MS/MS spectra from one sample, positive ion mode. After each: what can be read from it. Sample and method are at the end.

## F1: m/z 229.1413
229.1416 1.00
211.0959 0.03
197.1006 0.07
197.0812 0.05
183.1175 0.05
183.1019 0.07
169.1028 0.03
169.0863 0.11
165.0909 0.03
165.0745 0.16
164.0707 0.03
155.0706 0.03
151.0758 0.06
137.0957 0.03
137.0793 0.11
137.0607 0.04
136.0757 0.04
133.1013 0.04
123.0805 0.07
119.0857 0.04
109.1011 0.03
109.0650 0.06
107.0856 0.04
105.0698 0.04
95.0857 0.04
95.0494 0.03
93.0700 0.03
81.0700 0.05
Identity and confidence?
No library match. No formula scored well. Fragments with one fitting formula: 169.0863 C9H13O3+, 155.0706 C8H11O3+, 109.1011 C8H13+. Retention 4.7 min.

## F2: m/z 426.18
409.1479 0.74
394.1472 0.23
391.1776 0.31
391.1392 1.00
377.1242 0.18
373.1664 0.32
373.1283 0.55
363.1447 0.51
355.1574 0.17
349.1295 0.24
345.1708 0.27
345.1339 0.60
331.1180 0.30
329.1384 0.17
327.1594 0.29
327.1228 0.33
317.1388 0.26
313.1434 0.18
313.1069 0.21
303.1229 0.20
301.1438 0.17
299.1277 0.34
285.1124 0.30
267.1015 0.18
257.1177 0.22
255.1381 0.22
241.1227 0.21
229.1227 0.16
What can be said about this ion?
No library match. No formula scored well. Retention 4.7 min.

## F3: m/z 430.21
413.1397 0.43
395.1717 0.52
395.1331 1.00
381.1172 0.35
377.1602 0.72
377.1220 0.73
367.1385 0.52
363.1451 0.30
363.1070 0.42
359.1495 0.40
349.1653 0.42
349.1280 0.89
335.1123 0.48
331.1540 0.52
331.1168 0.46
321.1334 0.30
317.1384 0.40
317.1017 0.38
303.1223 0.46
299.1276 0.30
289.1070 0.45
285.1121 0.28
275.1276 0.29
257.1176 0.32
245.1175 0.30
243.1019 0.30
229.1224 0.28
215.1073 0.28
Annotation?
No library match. No formula scored well. Retention 4.8 min.

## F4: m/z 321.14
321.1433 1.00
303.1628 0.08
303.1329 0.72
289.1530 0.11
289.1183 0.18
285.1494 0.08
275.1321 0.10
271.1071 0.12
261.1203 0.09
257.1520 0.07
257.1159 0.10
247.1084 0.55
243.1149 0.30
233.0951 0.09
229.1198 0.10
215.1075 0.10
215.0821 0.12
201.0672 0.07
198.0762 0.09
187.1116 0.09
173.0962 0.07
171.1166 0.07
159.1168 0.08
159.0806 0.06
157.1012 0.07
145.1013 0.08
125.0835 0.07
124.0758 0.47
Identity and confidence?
Reads as metal adduct ion. Retention 4.8 min.

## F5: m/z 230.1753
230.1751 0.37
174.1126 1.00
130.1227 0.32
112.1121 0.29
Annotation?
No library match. No formula scored well. Fragments with one fitting formula: 174.1126 C8H16NO3+, 130.1227 C7H16NO+, 112.1121 C7H14N+. Retention 4.8 min.

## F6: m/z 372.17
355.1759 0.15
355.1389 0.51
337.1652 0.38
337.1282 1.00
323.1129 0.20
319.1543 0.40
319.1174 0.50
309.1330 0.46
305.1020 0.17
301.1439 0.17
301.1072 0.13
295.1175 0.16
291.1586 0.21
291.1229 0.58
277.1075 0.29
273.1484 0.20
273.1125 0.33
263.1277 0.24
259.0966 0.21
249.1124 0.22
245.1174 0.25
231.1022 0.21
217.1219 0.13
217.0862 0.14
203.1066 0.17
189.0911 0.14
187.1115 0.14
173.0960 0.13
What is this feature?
Probably not a sample metabolite as such: calcium adduct ion, CaC16H30NO6+. Retention 4.8 min.

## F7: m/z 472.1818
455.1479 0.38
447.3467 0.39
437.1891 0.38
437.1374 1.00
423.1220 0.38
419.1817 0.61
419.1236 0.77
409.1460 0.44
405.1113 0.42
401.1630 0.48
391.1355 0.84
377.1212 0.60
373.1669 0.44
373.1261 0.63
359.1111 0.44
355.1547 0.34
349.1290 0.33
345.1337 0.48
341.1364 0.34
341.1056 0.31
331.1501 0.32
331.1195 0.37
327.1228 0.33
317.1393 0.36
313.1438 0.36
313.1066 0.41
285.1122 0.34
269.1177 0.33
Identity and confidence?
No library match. No formula scored well. Retention 4.8 min.

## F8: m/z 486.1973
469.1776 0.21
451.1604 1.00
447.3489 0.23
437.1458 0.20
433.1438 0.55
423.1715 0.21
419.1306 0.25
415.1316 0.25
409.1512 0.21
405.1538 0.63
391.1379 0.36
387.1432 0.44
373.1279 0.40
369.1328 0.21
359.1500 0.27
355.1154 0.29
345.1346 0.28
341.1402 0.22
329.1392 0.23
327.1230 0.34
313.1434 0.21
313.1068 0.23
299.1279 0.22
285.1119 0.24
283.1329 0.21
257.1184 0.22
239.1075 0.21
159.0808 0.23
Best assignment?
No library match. No formula scored well. Retention 4.8 min.

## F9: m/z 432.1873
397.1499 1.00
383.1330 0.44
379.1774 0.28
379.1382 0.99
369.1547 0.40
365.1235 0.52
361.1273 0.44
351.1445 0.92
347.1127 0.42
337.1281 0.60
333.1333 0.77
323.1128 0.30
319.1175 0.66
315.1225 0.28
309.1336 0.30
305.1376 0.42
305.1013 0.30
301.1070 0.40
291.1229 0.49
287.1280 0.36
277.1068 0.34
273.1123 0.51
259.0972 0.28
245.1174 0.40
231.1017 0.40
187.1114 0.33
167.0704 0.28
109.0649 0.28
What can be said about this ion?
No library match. No formula scored well. Fragments with one fitting formula: 109.0649 C7H9O+. Retention 4.9 min.

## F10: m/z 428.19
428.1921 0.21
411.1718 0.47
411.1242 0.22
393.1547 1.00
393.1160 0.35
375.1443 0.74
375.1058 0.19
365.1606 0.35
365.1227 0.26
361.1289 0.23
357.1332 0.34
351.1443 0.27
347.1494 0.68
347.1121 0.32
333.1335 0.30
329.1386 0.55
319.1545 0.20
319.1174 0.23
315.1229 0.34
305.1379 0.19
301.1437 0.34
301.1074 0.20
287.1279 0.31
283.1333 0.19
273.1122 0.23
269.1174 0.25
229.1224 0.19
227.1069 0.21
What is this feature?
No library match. No formula scored well. Retention 4.9 min.

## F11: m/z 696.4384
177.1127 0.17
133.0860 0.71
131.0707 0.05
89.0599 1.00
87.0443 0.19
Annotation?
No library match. No formula scored well. Fragments with one fitting formula: 133.0860 C6H13O3+, 89.0599 C4H9O2+, 87.0443 C4H7O2+. Often a marker: 133.0860 (polyethylene glycol unit), 89.0599 (polyethylene glycol unit); isomers are possible. Retention 4.9 min.

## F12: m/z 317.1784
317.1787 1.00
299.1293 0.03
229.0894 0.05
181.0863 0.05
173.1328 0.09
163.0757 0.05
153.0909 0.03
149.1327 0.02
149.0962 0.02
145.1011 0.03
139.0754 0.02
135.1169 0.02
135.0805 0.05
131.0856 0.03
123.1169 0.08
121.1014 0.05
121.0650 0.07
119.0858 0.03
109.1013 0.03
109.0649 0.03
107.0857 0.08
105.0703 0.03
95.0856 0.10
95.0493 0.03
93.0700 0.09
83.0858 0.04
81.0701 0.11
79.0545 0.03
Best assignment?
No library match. No formula scored well. Fragments with one fitting formula: 173.1328 C13H17+, 149.1327 C11H17+, 145.1011 C11H13+, 135.1169 C10H15+, 131.0856 C10H11+, 123.1169 C9H15+, 121.1014 C9H13+, 119.0858 C9H11+, 109.1013 C8H13+, 109.0649 C7H9O+, 107.0857 C8H11+, 105.0703 C8H9+, 95.0856 C7H11+, 95.0493 C6H7O+, 93.0700 C7H9+, 83.0858 C6H11+, 81.0701 C6H9+, 79.0545 C6H7+. Retention 4.9 min.

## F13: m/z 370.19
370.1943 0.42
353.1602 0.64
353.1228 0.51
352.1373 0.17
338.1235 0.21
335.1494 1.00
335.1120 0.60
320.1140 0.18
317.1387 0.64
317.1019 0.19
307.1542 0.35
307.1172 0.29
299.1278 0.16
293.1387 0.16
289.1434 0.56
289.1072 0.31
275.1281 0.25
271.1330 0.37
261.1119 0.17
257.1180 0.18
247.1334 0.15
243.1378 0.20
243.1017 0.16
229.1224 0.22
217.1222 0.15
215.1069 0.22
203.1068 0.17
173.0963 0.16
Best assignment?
Probably not a sample metabolite as such: calcium adduct ion, CaC17H32NO5+. Retention 4.9 min.

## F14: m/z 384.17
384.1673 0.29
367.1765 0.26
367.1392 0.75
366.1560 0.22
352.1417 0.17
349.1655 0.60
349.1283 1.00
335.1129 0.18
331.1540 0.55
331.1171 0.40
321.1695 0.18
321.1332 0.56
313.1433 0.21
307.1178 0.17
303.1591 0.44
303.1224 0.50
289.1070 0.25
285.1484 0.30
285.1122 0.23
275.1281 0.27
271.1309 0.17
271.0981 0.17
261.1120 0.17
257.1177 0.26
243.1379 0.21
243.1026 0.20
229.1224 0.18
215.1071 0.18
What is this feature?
Reads as metal adduct ion. Retention 4.9 min.

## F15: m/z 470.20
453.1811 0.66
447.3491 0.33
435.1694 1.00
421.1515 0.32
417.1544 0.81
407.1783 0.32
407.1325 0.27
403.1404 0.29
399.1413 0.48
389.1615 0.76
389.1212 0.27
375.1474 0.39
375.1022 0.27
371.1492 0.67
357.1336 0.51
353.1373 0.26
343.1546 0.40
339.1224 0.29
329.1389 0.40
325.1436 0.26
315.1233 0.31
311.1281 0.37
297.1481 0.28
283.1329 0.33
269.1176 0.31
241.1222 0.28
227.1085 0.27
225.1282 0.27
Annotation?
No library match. No formula scored well. Retention 5.0 min.

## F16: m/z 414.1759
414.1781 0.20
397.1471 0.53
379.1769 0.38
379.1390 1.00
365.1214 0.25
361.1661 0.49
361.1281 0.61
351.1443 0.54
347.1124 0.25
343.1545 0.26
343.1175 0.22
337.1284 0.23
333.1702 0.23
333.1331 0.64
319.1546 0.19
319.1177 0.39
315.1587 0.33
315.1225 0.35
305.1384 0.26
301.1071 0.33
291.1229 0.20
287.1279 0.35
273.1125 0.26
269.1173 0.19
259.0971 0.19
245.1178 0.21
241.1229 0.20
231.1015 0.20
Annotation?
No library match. No formula scored well. Retention 5.0 min.

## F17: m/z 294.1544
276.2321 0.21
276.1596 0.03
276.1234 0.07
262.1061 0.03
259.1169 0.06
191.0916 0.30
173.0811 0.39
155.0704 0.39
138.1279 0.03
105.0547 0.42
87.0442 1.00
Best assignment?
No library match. No formula scored well. Fragments with one fitting formula: 173.0811 C8H13O4+, 105.0547 C4H9O3+, 87.0442 C4H7O2+. Retention 5.0 min.

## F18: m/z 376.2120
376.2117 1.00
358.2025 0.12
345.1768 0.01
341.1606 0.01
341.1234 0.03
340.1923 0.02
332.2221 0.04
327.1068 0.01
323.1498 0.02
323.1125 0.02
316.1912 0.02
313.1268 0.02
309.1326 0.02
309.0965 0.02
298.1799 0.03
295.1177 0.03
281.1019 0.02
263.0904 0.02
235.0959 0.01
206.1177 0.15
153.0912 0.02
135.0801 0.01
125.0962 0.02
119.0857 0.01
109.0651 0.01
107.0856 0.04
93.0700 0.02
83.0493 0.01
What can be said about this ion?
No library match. No formula scored well. Fragments with one fitting formula: 153.0912 C9H13O2+, 125.0962 C8H13O+, 119.0857 C9H11+, 109.0651 C7H9O+, 107.0856 C8H11+, 93.0700 C7H9+, 83.0493 C5H7O+. Retention 5.0 min.

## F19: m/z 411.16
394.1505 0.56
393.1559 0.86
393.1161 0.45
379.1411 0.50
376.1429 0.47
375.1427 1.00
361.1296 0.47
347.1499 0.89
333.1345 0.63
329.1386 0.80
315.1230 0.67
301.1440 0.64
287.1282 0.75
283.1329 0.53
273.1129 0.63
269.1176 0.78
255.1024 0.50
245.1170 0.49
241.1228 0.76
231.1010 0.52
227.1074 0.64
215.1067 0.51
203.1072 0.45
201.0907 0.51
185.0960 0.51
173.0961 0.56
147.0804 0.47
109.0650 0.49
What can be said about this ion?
Reads as metal adduct ion. Retention 5.0 min.

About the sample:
Source given for the study: environmental samples
Mass spectrometer: Q Exactive
Run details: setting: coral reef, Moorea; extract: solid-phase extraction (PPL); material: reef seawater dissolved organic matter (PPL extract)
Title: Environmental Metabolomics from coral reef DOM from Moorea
